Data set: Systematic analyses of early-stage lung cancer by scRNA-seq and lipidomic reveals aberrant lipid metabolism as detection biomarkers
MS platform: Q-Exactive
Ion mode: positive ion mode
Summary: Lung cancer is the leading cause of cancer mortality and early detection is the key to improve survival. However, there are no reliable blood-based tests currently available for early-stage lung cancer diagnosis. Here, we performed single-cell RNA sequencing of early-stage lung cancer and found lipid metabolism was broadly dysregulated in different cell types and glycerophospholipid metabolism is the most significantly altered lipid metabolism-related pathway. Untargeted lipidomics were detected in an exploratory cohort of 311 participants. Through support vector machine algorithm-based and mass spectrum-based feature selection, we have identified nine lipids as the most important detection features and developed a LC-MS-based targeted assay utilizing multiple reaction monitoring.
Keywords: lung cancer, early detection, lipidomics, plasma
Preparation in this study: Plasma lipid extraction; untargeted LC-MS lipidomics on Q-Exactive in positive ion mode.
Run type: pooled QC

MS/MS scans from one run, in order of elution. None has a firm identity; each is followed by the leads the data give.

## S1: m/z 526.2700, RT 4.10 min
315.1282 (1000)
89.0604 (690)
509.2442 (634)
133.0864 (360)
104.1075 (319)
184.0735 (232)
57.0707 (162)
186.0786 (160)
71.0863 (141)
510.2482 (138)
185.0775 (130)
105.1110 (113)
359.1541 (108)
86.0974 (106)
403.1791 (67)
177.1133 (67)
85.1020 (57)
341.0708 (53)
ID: Mass differences fit NH3 to 509.2442. Low-mass fragments fit 104.1075 C5H14NO+, 89.0604 C4H9O2+, 86.0974 C5H12N+, 85.1020 C6H13+, 71.0863 C5H11+, 57.0707 C4H9+.

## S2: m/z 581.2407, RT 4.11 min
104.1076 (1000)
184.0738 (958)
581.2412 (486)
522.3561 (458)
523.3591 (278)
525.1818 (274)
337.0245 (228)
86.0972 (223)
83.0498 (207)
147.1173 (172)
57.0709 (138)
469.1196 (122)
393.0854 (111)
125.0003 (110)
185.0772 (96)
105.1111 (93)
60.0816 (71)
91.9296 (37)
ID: Mass differences fit C4H8 to 525.1818. Low-mass fragments fit 104.1076 C5H14NO+, 86.0972 C5H12N+, 60.0816 C3H10N+, 57.0709 C4H9+.

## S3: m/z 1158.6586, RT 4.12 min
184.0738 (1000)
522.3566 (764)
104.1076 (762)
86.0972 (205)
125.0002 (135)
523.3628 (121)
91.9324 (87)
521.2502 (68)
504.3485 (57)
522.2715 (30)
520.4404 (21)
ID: Low-mass fragments fit 104.1076 C5H14NO+, 86.0972 C5H12N+.

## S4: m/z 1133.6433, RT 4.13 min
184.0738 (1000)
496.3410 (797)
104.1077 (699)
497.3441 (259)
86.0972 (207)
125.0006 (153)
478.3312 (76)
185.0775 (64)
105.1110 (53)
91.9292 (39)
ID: Low-mass fragments fit 104.1077 C5H14NO+, 86.0972 C5H12N+.

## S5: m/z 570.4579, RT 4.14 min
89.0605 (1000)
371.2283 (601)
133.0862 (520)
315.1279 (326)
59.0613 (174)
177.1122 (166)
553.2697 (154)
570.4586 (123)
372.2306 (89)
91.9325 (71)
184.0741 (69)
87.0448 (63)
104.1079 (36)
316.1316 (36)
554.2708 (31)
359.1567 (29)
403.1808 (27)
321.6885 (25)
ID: Likely formula C29H60O9 ([M+NH4]+, ion C29H64NO9+). A better scan would help confirm this. (p = 0.90).
Candidates for C29H60O9 [M+NH4]+, with the chance of each: 0.23 CCCCCCCCCCCC(C)OCCOCCOCCOCCOCCOCCOCCOCCO; 0.13 CCCCCCCCCCCCCOCCOCCOCCOCCOCCOCCOCCOCCO; 0.03 CCCCCCCCCCC(CC)OCCOCCOCCOCCOCCOCCOCCOCCO (in silico); 0.03 CCCCCCC(CCCCCC)OCCOCCOCCOCCOCCOCCOCCOCCO (in silico); 0.58 not listed
Fragment ions: 87.0448 C4H7O2+; 89.0605 C4H9O2+; 133.0862 C6H13O3+; 177.1122 C8H17O4+; 371.2283 C16H35O9+; 570.4586 C29H64NO9+ precursor

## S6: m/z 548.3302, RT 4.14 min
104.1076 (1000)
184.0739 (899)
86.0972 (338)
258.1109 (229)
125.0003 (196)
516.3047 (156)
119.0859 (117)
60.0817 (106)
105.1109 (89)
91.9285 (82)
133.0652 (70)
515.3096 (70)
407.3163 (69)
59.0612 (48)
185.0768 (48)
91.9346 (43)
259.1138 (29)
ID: Mass differences fit CH4O to 516.3047. Low-mass fragments fit 104.1076 C5H14NO+, 86.0972 C5H12N+, 60.0817 C3H10N+.

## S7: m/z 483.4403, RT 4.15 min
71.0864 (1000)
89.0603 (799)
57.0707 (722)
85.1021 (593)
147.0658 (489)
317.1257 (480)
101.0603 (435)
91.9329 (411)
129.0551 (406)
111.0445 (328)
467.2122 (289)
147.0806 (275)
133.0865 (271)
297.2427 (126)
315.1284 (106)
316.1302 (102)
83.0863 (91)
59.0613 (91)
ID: Tentative composition C30H59O4+. (p = 0.57).
Candidates for C30H58O4 [M+H]+, with the chance of each: 0.05 didodecyl hexanedioate, CCCCCCCCCCCCOC(=O)CCCCC(=O)OCCCCCCCCCCCC; 0.05 bis(10-methylundecyl) hexanedioate, CC(C)CCCCCCCCCOC(=O)CCCCC(=O)OCCCCCCCCCC(C)C; 0.90 not listed
Fragment ions: 57.0707 C4H9+; 71.0864 C5H11+; 83.0863 C6H11+; 85.1021 C6H13+; 101.0603 C5H9O2+; 111.0445 C6H7O2+; 129.0551 C6H9O3+; 147.0658 C6H11O4+; 147.0806 C10H11O+; 297.2427 C18H33O3+

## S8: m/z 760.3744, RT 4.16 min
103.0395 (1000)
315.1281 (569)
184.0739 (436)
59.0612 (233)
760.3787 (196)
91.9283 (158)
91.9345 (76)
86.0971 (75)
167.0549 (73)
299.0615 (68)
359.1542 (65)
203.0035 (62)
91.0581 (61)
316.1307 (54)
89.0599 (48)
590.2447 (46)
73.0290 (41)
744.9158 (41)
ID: Low-mass fragments fit 103.0395 C4H7O3+, 86.0971 C5H12N+, 59.0612 C2H7N2+.

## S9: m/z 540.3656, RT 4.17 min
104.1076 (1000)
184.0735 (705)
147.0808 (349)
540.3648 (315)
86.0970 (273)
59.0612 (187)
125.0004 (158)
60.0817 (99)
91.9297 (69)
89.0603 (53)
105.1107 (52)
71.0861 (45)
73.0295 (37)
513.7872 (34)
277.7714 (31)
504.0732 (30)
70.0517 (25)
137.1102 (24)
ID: A weak lead: LPC 18:0;O, C26H54NO8P, [M+H]+. (p = 0.77).
Fragment ions: 60.0817 C3H10N+; 71.0861 C5H11+; 86.0970 C5H12N+; 89.0603 C4H9O2+; 104.1076 C5H14NO+; 125.0004 C2H6O4P+; 147.0808 C10H11O+; 540.3648 C26H55NO8P+ precursor

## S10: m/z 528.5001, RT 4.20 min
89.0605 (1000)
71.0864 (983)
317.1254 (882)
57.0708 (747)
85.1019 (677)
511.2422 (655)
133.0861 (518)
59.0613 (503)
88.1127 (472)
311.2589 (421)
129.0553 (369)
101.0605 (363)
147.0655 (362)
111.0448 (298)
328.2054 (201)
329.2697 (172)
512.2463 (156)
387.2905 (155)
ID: Tentative composition C32H66NO4+. (p = 0.76).
Fragment ions: 57.0708 C4H9+; 71.0864 C5H11+; 85.1019 C6H13+; 101.0605 C5H9O2+; 111.0448 C6H7O2+; 129.0553 C6H9O3+; 147.0655 C6H11O4+; 329.2697 C19H37O4+

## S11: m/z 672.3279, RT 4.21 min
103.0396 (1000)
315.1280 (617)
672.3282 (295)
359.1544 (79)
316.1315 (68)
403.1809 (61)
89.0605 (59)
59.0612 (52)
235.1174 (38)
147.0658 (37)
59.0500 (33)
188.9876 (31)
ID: Low-mass fragments fit 103.0396 C4H7O3+, 89.0605 C4H9O2+, 59.0612 C2H7N2+.

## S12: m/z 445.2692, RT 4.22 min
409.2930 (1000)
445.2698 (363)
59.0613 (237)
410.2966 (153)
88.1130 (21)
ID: Mass differences fit HCl to 409.2930. Low-mass fragments fit 59.0613 C2H7N2+.

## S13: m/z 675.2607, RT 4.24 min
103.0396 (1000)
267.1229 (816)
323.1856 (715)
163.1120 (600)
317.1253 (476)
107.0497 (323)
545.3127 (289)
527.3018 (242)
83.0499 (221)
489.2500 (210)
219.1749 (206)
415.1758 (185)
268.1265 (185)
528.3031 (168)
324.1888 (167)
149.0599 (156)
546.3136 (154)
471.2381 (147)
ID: Low-mass fragments fit 103.0396 C4H7O3+.

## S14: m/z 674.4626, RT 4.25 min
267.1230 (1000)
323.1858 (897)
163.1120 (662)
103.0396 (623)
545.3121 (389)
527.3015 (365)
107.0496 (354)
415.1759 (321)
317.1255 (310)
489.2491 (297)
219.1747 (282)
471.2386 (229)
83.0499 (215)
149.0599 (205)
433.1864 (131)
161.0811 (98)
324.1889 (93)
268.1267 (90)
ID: Likely CC(C)(C)c1cc(CCC(=O)OCC(CO)(CO)COC(=O)CCc2cc(C(C)(C)C)c(O)c(C(C)(C)C)c2)cc(C(C)(C)C)c1O (C39H60O8, [M+NH4]+). (p = 0.74).
Candidates for C39H60O8 [M+NH4]+, with the chance of each: 0.74 CC(C)(C)c1cc(CCC(=O)OCC(CO)(CO)COC(=O)CCc2cc(C(C)(C)C)c(O)c(C(C)(C)C)c2)cc(C(C)(C)C)c1O; 0.26 not listed
Fragment ions: 83.0499 C5H7O+; 103.0396 C4H7O3+; 107.0496 C7H7O+ hydroxybenzyl; 149.0599 C9H9O2+; 161.0811 C7H13O4+; 163.1120 C11H15O+; 219.1747 C15H23O+; 267.1230 C14H19O5+; 317.1255 C14H21O8+; 323.1858 C18H27O5+; 433.1864 C23H29O8+; 489.2491 C27H37O8+; 545.3121 C31H45O8+

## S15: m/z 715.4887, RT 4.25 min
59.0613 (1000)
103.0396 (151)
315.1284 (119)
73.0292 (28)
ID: Low-mass fragments fit 103.0396 C4H7O3+, 59.0613 C2H7N2+.

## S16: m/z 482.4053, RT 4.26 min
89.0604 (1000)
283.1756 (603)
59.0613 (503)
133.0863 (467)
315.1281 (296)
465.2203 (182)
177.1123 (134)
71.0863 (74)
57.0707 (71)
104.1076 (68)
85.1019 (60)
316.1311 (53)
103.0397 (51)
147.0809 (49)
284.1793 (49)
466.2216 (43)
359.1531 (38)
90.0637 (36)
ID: Likely formula C25H52O7 ([M+NH4]+, ion C25H56NO7+). (p = 0.72).
Candidates for C25H52O7 [M+NH4]+, with the chance of each: 0.12 CCCCCCCCCCCCCOCCOCCOCCOCCOCCOCCO; 0.06 CCCCCCCCCCCC(C)OCCOCCOCCOCCOCCOCCO (in silico); 0.04 CCCCCCCC(CCCCC)OCCOCCOCCOCCOCCOCCO; 0.78 not listed
Fragment ions: 57.0707 C4H9+; 71.0863 C5H11+; 85.1019 C6H13+; 103.0397 C4H7O3+; 147.0809 C10H11O+; 283.1756 C12H27O7+

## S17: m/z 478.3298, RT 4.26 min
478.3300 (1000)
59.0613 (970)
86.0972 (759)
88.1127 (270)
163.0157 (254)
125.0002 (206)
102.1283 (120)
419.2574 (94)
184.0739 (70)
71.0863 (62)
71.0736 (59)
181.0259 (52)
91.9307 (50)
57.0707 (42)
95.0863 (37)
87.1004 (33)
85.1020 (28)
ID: The ion is C24H49NO6P+. (p = 0.98).
Fragment ions: 57.0707 C4H9+; 71.0863 C5H11+; 86.0972 C5H12N+; 88.1127 C5H14N+; 102.1283 C6H16N+; 125.0002 C2H6O4P+; 163.0157 C5H8O4P+; 181.0259 C5H10O5P+; 419.2574 C21H40O6P+; 478.3300 C24H49NO6P+ precursor

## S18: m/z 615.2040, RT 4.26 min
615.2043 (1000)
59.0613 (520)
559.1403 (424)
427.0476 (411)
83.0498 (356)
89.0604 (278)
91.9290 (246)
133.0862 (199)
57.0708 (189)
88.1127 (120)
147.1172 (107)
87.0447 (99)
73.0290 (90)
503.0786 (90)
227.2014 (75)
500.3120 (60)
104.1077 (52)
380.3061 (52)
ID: Mass differences fit C4H8 to 559.1403. Low-mass fragments fit 104.1077 C5H14NO+, 89.0604 C4H9O2+, 88.1127 C5H14N+, 87.0447 C4H7O2+, 73.0290 C3H5O2+, 59.0613 C2H7N2+, 57.0708 C4H9+. Ranked ion formulas (unconfirmed): C26H35N2O15+ (score 0.08, explains 87%).

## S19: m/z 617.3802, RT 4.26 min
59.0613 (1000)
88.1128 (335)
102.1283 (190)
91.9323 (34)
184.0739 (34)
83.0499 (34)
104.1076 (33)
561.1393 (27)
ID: Low-mass fragments fit 102.1283 C6H16N+, 88.1128 C5H14N+, 59.0613 C2H7N2+.

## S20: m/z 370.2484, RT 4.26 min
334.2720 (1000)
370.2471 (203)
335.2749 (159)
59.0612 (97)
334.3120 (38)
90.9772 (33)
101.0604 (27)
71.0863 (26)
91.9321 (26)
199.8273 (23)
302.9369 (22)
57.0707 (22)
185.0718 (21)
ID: Mass differences fit HCl to 334.2720. Low-mass fragments fit 59.0612 C2H7N2+.

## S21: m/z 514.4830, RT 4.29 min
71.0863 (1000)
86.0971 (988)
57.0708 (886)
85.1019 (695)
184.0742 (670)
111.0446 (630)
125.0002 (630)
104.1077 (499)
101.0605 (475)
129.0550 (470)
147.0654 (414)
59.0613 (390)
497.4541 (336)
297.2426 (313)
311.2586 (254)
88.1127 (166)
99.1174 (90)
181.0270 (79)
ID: Ranked ion formulas (unconfirmed): C31H64NO4+ (score 0.67, explains 74%). Under C31H64NO4+: fragments: 147.0654 C6H11O4+, 129.0550 C6H9O3+, 111.0446 C6H7O2+, 101.0605 C5H9O2+, 99.1174 C7H15+, 85.1019 C6H13+, 71.0863 C5H11+, 57.0708 C4H9+.

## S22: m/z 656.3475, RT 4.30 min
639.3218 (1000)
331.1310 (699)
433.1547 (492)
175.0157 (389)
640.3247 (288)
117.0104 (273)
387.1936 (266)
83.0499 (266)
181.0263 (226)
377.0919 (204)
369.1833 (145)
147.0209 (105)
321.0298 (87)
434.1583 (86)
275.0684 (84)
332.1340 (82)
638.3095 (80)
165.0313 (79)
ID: Mass differences fit NH3 to 639.3218.

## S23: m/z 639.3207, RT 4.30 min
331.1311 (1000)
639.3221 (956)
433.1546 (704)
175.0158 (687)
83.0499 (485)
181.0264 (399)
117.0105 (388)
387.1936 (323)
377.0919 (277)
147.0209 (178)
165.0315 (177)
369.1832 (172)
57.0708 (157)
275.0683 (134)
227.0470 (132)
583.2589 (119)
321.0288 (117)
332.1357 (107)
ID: Mass differences fit C4H8 to 583.2589. Low-mass fragments fit 57.0708 C4H9+.

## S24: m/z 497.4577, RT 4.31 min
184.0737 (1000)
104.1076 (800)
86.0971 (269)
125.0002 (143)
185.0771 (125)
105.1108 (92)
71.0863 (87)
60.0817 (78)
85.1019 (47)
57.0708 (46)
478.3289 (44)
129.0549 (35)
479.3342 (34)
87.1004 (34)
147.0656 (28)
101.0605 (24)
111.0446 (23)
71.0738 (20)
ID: Low-mass fragments fit 104.1076 C5H14NO+, 86.0971 C5H12N+, 71.0863 C5H11+, 60.0817 C3H10N+.

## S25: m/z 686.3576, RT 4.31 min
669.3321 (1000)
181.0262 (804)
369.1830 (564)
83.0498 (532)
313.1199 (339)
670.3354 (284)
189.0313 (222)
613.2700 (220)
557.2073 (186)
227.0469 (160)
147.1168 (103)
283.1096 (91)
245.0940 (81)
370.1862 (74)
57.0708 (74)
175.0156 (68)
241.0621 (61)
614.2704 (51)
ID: Likely formula C34H54O9P2 ([M+NH4]+, ion C34H58NO9P2+). (p = 0.79).
Fragment ions: 57.0708 C4H9+; 83.0498 C5H7O+; 147.1168 C11H15+; 175.0156 C6H8O4P+; 181.0262 C5H10O5P+; 189.0313 C7H10O4P+; 227.0469 C10H12O4P+; 241.0621 C11H14O4P+; 245.0940 C11H18O4P+; 283.1096 C14H20O4P+; 313.1199 C15H22O5P+; 369.1830 C19H30O5P+; 557.2073 C26H39O9P2+; 613.2700 C30H47O9P2+; 669.3321 C34H55O9P2+
